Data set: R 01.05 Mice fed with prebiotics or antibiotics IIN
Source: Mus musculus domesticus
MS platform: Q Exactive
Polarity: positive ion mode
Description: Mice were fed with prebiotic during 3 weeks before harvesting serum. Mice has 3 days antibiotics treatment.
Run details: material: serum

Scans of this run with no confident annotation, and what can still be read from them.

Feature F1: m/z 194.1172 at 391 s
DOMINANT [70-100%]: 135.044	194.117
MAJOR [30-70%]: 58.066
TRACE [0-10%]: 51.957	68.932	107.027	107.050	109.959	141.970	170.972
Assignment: Tentatively (4-carboxyphenyl)methyl-trimethylazanium, C[N+](C)(C)Cc1ccc(C(=O)O)cc1 (C11H16NO2, [M]+).
Fragment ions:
- 58.066 = C3H8N+ (C8H8O2 lost)
- 107.050 = C7H7O+ (C4H9NO lost)
- 135.044 = C8H7O2+ (C3H9N lost)
- 194.117 = C11H16NO2+ precursor
Chance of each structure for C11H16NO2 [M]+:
- (4-carboxyphenyl)methyl-trimethylazanium, C[N+](C)(C)Cc1ccc(C(=O)O)cc1, p=0.56
- (3-carboxyphenyl)methyl-trimethylazanium, C[N+](C)(C)Cc1cccc(C(=O)O)c1, p=0.06
- other, p=0.38

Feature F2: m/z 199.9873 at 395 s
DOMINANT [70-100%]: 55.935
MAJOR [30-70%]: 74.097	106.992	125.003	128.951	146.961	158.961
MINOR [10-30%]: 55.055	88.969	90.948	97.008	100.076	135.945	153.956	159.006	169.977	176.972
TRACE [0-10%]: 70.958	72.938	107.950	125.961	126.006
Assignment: Likely inorganic or metal-containing ion.

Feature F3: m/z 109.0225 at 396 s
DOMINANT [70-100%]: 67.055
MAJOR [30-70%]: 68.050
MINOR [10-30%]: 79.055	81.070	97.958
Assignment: No formula scored well. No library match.
